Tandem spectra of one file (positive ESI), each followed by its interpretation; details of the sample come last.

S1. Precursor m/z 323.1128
121.065	87	C8H9O+
149.060	93	C9H9O2+
175.039	81	C10H7O3+
189.055	83	C11H9O3+
203.107	68	C13H15O2+
217.050	283	C12H9O4+
217.122	69	C14H17O2+
223.060	77	C11H11O5+
231.065	81	C13H11O4+ loss of C3H8O3
235.060	401	C12H11O5+ loss of C4H8O2
245.117	105	C15H17O3+ loss of CH2O4
249.076	103	C13H13O5+ loss of C3H6O2
259.060	446	C14H11O5+ loss of C2H8O2
277.071	999	C14H13O6+ loss of C2H6O
291.087	312	C15H15O6+ loss of CH4O
305.139	70
305.175	64
309.097	323	C15H17O7+ loss of CH2
Best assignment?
C16H19O7+; most likely C16H18O7 as [M+H]+. No structure assigned. Estimated probability 0.88. Retention time: 388 s.

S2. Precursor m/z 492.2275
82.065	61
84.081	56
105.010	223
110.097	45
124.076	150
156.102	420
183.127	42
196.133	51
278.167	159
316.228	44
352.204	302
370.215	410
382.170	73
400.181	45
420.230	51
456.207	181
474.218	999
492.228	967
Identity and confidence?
Mass differences fit H2O to 474.218, 2 H2O to 456.207. Low-mass fragments fit 156.102 C8H14NO2+, 124.076 C7H10NO+, 84.081 C5H10N+, 82.065 C5H8N+. Ranked ion formulas (unconfirmed): C27H36NNaO4P+ (100% of fragment height). Retention time: 389 s.

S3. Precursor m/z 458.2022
285.113	614
299.128	477	C18H19O4+
303.123	555
313.107	498	C18H17O5+
317.139	603	C18H21O5+
331.118	489	C18H19O6+
345.133	808	C19H21O6+
345.171	446	C20H25O5+
349.128	478	C18H21O7+
359.149	429	C20H23O6+ loss of CH9NO4
363.144	900	C19H23O7+ loss of C2H9NO3
373.127	538	C20H21O7+ loss of CH11NO3
377.160	578	C20H25O7+ loss of CH7NO3
391.139	975	C20H23O8+ loss of CH9NO2
395.172	446
405.146	511
409.148	746
423.161	999
What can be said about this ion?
C21H32NO10+; most likely C21H28O10 as [M+NH4]+. No structure assigned. Estimated probability 0.95. Retention time: 395 s.

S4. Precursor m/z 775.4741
84.081	129	C5H10N+
93.070	164	C7H9+
95.049	182	C6H7O+
107.086	617	C8H11+
109.065	127	C7H9O+
110.097	816	C7H12N+
115.039	195	C5H7O3+
119.086	124	C9H11+
135.081	999	C9H11O+
159.117	129	C12H15+
172.097	197	C8H14NO3+
689.418	151	C41H57N2O7+ loss of CH10O4
707.427	310	C41H59N2O8+ loss of CH8O3
725.438	469	C41H61N2O9+ loss of CH6O2
739.454	173	C42H63N2O9+ loss of 2 H2O
743.448	351	C41H63N2O10+ loss of CH4O
757.465	327	C42H65N2O10+ loss of H2O
775.476	547	C42H67N2O11+ precursor
Which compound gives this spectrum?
C42H67N2O11+; most likely C42H66N2O11 as [M+H]+. No structure assigned. Estimated probability 0.75. Retention time: 395 s.

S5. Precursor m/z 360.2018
149.060	999	C9H9O2+
177.091	92	C11H13O2+
205.086	112
219.102	73
223.097	75
233.081	111
247.134	81	C15H19O3+
251.092	92
265.108	174	C14H17O5+ loss of C3H13NO2
283.118	102	C14H19O6+ loss of C3H11NO
293.103	133
293.139	119	C16H21O5+ loss of CH9NO2
307.155	71	C17H23O5+ loss of 2 H2O + NH3
311.113	117
311.150	82	C16H23O6+ loss of CH7NO
325.129	110
325.165	84	C17H25O6+ loss of H2O + NH3
343.140	70
Which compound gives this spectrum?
Tentatively O=C(OCCOCCOCCOCCOCCO)c1ccccc1 or a related isomer (C17H26O7, [M+NH4]+). Likely class: Benzene and substituted derivatives. Estimated probability 0.52. Retention time: 395 s.
Chance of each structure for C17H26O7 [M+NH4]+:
  O=C(OCCOCCOCCOCCOCCO)c1ccccc1: 37%
  not listed: 63%

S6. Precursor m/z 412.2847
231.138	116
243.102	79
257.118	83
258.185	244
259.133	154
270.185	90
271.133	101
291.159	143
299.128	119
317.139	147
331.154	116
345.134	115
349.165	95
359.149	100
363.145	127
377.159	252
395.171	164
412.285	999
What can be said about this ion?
Best ion formula, uncertain: C26H38NO3+. Retention time: 396 s.

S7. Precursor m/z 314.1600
173.096	224	C12H13O+
177.091	193	C11H13O2+
190.086	999
191.107	264	C12H15O2+
205.086	201	C12H13O3+
205.122	232	C13H17O2+
218.081	545	C12H12NO3+ loss of C3H12O3
219.102	462	C13H15O3+ loss of C2H9NO3
233.118	227	C14H17O3+ loss of CH7NO3
237.112	330	C13H17O4+ loss of C2H7NO2
247.097	338	C14H15O4+ loss of CH9NO2
250.107	399	C13H16NO4+ loss of C2H8O2
251.128	365	C14H19O4+ loss of CH5NO2
265.108	436	C14H17O5+ loss of CH7NO
279.123	527	C15H19O5+ loss of H2O + NH3
279.159	361
282.134	540	C14H20NO5+ loss of CH4O
297.134	576	C15H21O6+ loss of NH3
Best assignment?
Ion formula C15H24NO6+; adduct and structure open. Estimated probability 1.00. Retention time: 397 s.

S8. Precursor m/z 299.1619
83.086	284	C6H11+
101.096	326	C6H13O+
129.055	579	C6H9O3+
133.101	226	C10H13+
137.096	404	C9H13O+
155.107	420	C9H15O2+
161.096	261	C11H13O+
175.076	227
189.091	338
193.086	228
199.073	999	C6H16O5P+
207.102	365
221.117	362
231.138	337
249.112	300
249.149	241
281.175	414
299.161	324	C12H28O6P+ precursor
Which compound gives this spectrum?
Tentatively Bis(2-butoxyethyl) hydrogen phosphate, CCCCOCCOP(=O)(O)OCCOCCCC (C12H27O6P, [M+H]+). Likely class: Organic phosphoric acids and derivatives. A better scan would help confirm this. Estimated probability 0.57. Retention time: 399 s.
Chance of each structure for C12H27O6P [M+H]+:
  Bis(2-butoxyethyl) hydrogen phosphate, CCCCOCCOP(=O)(O)OCCOCCCC: 57%
  not listed: 43%

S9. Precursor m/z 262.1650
93.070	59	C7H9+
107.086	59	C8H11+
109.065	230	C7H9O+
111.081	85	C7H11O+
115.039	82	C5H7O3+
125.096	44	C8H13O+
127.075	80	C7H11O2+
135.081	68	C9H11O+
153.091	122	C9H13O2+
155.070	999
163.075	144	C10H11O2+ loss of C2H13NO3
167.107	229	C10H15O2+ loss of C2H9NO3
171.102	98	C9H15O3+ loss of C3H9NO2
181.086	64	C10H13O3+ loss of C2H11NO2
195.102	98	C11H15O3+ loss of CH9NO2
199.133	382	C11H19O3+ loss of CH5NO2
213.112	511	C11H17O4+ loss of CH7NO
227.128	58	C12H19O4+ loss of H2O + NH3
Best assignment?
C12H24NO5+; most likely C12H20O5 as [M+NH4]+. No structure assigned. Estimated probability 0.96. Retention time: 400 s.

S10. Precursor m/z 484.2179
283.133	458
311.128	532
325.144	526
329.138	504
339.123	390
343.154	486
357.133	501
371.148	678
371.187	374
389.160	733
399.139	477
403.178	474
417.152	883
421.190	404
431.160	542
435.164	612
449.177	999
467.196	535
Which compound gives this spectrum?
C23H34NO10+; most likely C23H30O10 as [M+NH4]+. No structure assigned. Retention time: 407 s.

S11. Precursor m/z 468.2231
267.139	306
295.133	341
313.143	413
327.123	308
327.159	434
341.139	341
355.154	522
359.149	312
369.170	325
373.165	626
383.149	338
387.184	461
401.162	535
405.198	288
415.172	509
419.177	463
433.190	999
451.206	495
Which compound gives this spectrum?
C23H34NO9+; most likely C23H30O9 as [M+NH4]+. No structure assigned. Retention time: 408 s.

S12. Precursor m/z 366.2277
163.112	49	C11H15O+
177.128	141	C12H17O+
187.112	108	C13H15O+
205.122	293	C13H17O2+
215.107	51
233.117	138	C14H17O3+
237.149	385	C14H21O3+
265.144	999	C15H21O4+
366.232	74	C20H32NO5+ precursor
Annotation?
C20H32NO5+; most likely C20H28O5 as [M+NH4]+. No structure assigned. Estimated probability 0.87. Retention time: 409 s.

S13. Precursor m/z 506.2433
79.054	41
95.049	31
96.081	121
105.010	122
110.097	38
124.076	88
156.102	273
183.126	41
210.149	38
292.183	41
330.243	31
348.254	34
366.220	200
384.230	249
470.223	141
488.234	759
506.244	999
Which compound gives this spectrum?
Mass differences fit H2O to 488.234, 2 H2O to 470.223. Low-mass fragments fit 156.102 C8H14NO2+, 124.076 C7H10NO+, 110.097 C7H12N+, 96.081 C6H10N+, 79.054 C6H7+. Ranked ion formulas (unconfirmed): C29H38ClNNaO3+ (97% of fragment height). Retention time: 410 s.

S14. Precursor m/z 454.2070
299.129	471
313.144	523	C19H21O4+
327.123	428	C19H19O5+
341.139	574	C20H21O5+
341.176	410	C21H25O4+
345.134	367	C19H21O6+
359.149	818	C20H23O6+ loss of C2H9NO3
369.172	361
373.165	438	C21H25O6+ loss of CH7NO3
377.161	358	C20H25O7+ loss of C2H7NO2
387.142	684
391.176	432	C21H27O7+ loss of CH5NO2
401.159	413	C22H25O7+ loss of 2 H2O + NH3
401.204	446	C19H31NO8+•
405.154	663	C21H25O8+ loss of CH7NO
419.166	999
419.212	449
437.180	654	C22H29O9+ loss of NH3
Annotation?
Ion formula C22H32NO9+; adduct and structure open. Estimated probability 1.00. Retention time: 412 s.

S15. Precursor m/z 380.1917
83.049	130	C5H7O+
101.060	569	C5H9O2+
111.044	431	C6H7O2+
115.076	167	C6H11O2+
129.055	694	C6H9O3+
143.070	195	C7H11O3+
161.081	124	C7H13O4+
185.081	97	C9H13O4+
203.091	314	C9H15O5+
217.107	378	C10H17O5+
285.149	97
299.164	127
317.175	137
327.159	135
345.156	999
348.145	112
363.143	250
363.181	322
What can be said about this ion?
C16H30NO9+; most likely C16H26O9 as [M+NH4]+. No structure assigned. Likely class: Glycerolipids. Estimated probability 0.97. Retention time: 414 s.

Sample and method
Acquired on: Q Exactive
Material: DOM standard
Run type: standard
Title: Moorea2021 Diel PearlJam Recharge
Accession: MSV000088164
